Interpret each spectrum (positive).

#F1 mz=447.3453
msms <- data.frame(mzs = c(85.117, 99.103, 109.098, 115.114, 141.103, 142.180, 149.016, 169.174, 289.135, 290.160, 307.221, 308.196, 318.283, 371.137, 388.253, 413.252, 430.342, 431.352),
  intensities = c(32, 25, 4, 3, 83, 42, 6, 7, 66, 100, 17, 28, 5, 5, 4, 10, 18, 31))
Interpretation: Tentative composition C28H47O4+. A better scan would help confirm this. Some main peaks are unassigned, so the spectrum may be mixed. RT 22.1 min.

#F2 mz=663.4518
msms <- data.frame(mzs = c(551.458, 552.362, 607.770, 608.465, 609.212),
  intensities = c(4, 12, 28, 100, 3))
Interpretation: The ion is C42H64O4P+. A better scan would help confirm this. Some main peaks are unassigned, so the spectrum may be mixed. RT 21.5 min.

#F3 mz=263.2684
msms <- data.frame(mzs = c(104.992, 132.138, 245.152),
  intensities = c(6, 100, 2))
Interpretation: Tentative composition C14H35N2O2+. Estimated probability 0.74. RT 22.0 min.
Peak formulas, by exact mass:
- m/z 132.138 C7H18NO+

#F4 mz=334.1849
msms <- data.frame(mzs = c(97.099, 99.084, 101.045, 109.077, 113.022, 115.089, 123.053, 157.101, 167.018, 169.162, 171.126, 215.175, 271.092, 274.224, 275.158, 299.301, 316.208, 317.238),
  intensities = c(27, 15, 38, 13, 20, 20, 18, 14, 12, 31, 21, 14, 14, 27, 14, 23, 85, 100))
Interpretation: Tentative composition C15H28NO7+. A better scan would help confirm this. RT 21.6 min.

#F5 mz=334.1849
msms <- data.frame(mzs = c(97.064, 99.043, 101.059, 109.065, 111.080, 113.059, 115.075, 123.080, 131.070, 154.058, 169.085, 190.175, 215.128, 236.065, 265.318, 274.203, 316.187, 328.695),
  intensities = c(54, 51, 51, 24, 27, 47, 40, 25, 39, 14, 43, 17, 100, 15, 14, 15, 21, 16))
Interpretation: Tentative composition C15H28NO7+. A better scan would help confirm this. Estimated probability 0.79. RT 21.6 min.
Peak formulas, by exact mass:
- m/z 97.064 C6H9O+
- m/z 99.043 C5H7O2+
- m/z 101.059 C5H9O2+
- m/z 109.065 C7H9O+
- m/z 111.080 C7H11O+
- m/z 113.059 C6H9O2+
- m/z 115.075 C6H11O2+
- m/z 123.080 C8H11O+
- m/z 131.070 C6H11O3+
- m/z 169.085 C9H13O3+
- m/z 215.128 C11H19O4+

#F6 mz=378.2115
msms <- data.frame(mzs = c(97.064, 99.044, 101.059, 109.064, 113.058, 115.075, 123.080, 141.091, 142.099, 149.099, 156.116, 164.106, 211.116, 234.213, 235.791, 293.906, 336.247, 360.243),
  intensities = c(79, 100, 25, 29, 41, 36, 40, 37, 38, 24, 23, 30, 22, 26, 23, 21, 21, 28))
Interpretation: Tentative composition C17H32NO8+. A better scan would help confirm this. Estimated probability 0.78. RT 22.0 min.
Peak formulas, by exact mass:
- m/z 97.064 C6H9O+
- m/z 99.044 C5H7O2+
- m/z 101.059 C5H9O2+
- m/z 109.064 C7H9O+
- m/z 113.058 C6H9O2+
- m/z 115.075 C6H11O2+
- m/z 123.080 C8H11O+
- m/z 141.091 C8H13O2+
- m/z 164.106 C10H14NO+
- m/z 211.116 C8H19O6+

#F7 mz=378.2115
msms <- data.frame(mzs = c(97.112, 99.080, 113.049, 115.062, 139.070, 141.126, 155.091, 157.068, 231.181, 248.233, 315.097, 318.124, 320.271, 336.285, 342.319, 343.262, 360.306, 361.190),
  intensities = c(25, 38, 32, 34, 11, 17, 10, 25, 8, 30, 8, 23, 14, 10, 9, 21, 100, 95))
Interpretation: Tentative composition C17H32NO8+. A better scan would help confirm this. RT 22.0 min.

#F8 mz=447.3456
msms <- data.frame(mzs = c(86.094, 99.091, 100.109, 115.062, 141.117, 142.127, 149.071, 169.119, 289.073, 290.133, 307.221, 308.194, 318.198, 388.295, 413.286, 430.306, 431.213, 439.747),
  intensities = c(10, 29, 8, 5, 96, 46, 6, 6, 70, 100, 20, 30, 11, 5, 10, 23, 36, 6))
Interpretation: Tentative composition C28H47O4+. A better scan would help confirm this. Some main peaks are unassigned, so the spectrum may be mixed. RT 21.8 min.

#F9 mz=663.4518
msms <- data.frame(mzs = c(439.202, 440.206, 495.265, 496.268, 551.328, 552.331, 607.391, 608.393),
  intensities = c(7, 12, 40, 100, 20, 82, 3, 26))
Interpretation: [M+H]+ of C42H63O4P, probably Tris(2,4-di-tert-butylphenyl)phosphate, CC(C)(C)c1ccc(OP(=O)(Oc2ccc(C(C)(C)C)cc2C(C)(C)C)Oc2ccc(C(C)(C)C)cc2C(C)(C)C)c(C(C)(C)C)c1. RT 22.4 min.

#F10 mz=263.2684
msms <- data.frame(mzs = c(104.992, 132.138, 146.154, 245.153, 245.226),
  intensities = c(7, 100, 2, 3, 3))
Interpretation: Tentative composition C14H35N2O2+. Estimated probability 0.74. RT 21.9 min.
Peak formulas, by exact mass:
- m/z 132.138 C7H18NO+

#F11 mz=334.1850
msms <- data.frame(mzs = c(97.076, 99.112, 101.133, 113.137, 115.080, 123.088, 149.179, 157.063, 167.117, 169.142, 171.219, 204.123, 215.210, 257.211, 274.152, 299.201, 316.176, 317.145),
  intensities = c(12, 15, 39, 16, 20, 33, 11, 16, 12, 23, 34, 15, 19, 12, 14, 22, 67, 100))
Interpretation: Tentative composition C15H28NO7+. A better scan would help confirm this. RT 22.1 min.

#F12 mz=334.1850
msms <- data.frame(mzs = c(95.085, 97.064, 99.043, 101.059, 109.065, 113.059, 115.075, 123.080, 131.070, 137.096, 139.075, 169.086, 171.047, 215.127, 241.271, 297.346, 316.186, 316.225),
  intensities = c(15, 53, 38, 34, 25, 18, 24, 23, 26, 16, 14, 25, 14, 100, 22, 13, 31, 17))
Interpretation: Tentative composition C15H28NO7+. A better scan would help confirm this. Estimated probability 0.63. RT 22.1 min.
Peak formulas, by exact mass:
- m/z 95.085 C7H11+
- m/z 97.064 C6H9O+
- m/z 99.043 C5H7O2+
- m/z 101.059 C5H9O2+
- m/z 109.065 C7H9O+
- m/z 113.059 C6H9O2+
- m/z 115.075 C6H11O2+
- m/z 123.080 C8H11O+
- m/z 131.070 C6H11O3+
- m/z 137.096 C9H13O+
- m/z 139.075 C8H11O2+
- m/z 169.086 C9H13O3+
- m/z 215.127 C11H19O4+

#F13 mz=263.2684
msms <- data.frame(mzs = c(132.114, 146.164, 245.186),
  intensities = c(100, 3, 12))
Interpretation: Tentative composition C14H35N2O2+. A better scan would help confirm this. Estimated probability 0.73. RT 22.1 min.

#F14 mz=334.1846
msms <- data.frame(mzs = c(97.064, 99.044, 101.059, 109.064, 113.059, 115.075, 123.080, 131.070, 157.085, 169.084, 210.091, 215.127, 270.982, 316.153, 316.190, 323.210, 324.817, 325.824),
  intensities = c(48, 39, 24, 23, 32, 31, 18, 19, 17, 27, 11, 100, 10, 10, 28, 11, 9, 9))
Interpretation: Tentative composition C15H28NO7+. A better scan would help confirm this. Estimated probability 0.68. RT 22.3 min.
Peak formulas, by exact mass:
- m/z 97.064 C6H9O+
- m/z 99.044 C5H7O2+
- m/z 101.059 C5H9O2+
- m/z 109.064 C7H9O+
- m/z 113.059 C6H9O2+
- m/z 115.075 C6H11O2+
- m/z 123.080 C8H11O+
- m/z 131.070 C6H11O3+
- m/z 157.085 C8H13O3+
- m/z 215.127 C11H19O4+
- m/z 316.153 C15H24O7+•

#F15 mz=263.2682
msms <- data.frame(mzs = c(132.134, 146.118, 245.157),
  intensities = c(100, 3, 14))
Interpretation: Tentative composition C14H35N2O2+. A better scan would help confirm this. Some main peaks are unassigned, so the spectrum may be mixed. RT 21.7 min.

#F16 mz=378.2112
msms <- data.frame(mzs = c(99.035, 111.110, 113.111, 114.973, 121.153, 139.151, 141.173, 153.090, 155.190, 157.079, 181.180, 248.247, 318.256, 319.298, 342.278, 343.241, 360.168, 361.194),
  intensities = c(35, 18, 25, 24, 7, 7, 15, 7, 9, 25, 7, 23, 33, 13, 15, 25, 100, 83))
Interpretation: Tentative composition C17H32NO8+. A better scan would help confirm this. RT 22.4 min.

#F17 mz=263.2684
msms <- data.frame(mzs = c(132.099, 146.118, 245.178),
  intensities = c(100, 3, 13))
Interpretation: Tentative composition C14H35N2O2+. A better scan would help confirm this. Some main peaks are unassigned, so the spectrum may be mixed. RT 21.9 min.

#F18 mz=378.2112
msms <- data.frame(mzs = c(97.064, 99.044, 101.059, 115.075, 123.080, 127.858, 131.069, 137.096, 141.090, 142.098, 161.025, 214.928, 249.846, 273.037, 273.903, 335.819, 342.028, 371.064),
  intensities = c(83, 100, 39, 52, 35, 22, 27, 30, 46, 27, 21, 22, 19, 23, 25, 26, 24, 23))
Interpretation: Tentative composition C17H32NO8+. A better scan would help confirm this. Estimated probability 0.77. RT 22.3 min.
Peak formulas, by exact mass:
- m/z 97.064 C6H9O+
- m/z 99.044 C5H7O2+
- m/z 101.059 C5H9O2+
- m/z 115.075 C6H11O2+
- m/z 123.080 C8H11O+
- m/z 137.096 C9H13O+

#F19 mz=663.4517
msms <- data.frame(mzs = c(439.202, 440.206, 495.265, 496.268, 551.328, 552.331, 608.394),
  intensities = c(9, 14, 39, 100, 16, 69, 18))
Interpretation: [M+H]+ of C42H63O4P, probably Tris(2,4-di-tert-butylphenyl)phosphate, CC(C)(C)c1ccc(OP(=O)(Oc2ccc(C(C)(C)C)cc2C(C)(C)C)Oc2ccc(C(C)(C)C)cc2C(C)(C)C)c(C(C)(C)C)c1. RT 21.9 min.

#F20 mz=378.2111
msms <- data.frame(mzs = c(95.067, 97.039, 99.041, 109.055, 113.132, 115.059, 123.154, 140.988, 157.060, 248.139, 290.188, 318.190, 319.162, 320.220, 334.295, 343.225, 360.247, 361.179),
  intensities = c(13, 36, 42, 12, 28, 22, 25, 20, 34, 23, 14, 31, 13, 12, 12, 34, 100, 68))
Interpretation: Tentative composition C17H32NO8+. A better scan would help confirm this. RT 22.2 min.

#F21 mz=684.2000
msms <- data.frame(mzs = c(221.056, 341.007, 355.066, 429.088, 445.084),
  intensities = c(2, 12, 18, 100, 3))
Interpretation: Likely siloxane background ion. A better scan would help confirm this. Estimated probability 0.93. RT 21.8 min.

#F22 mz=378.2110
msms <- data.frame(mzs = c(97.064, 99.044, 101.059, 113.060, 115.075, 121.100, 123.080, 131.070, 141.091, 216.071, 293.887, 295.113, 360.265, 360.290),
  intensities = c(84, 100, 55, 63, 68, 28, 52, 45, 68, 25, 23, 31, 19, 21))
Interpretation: Tentative composition C17H32NO8+. The call may need more than this one scan. Estimated probability 0.71. RT 21.9 min.
Peak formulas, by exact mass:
- m/z 97.064 C6H9O+
- m/z 99.044 C5H7O2+
- m/z 101.059 C5H9O2+
- m/z 113.060 C6H9O2+
- m/z 115.075 C6H11O2+
- m/z 123.080 C8H11O+
- m/z 131.070 C6H11O3+
- m/z 141.091 C8H13O2+
- m/z 216.071 C5H14NO8+

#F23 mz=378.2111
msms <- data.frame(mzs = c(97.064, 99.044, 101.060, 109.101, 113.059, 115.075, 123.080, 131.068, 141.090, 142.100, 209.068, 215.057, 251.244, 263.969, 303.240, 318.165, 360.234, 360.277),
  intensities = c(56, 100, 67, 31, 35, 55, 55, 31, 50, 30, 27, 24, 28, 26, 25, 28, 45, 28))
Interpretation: Tentative composition C17H32NO8+. A better scan would help confirm this. Estimated probability 0.79. RT 22.2 min.
Peak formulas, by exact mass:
- m/z 97.064 C6H9O+
- m/z 99.044 C5H7O2+
- m/z 101.060 C5H9O2+
- m/z 109.101 C8H13+
- m/z 113.059 C6H9O2+
- m/z 115.075 C6H11O2+
- m/z 123.080 C8H11O+
- m/z 141.090 C8H13O2+

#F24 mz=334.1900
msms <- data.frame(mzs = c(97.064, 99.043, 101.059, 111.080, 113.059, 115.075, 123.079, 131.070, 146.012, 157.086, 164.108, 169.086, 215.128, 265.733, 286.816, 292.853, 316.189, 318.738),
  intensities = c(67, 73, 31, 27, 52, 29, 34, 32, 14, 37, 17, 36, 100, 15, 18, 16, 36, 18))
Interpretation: Small ions: 157.086 C8H13O3+. RT 22.0 min.

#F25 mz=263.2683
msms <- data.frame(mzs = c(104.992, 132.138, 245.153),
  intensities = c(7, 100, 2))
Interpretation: Tentative composition C14H35N2O2+. Estimated probability 0.74. RT 22.2 min.
Peak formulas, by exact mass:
- m/z 132.138 C7H18NO+

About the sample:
Mass spectrometer: LTQ Velos ETD
Sample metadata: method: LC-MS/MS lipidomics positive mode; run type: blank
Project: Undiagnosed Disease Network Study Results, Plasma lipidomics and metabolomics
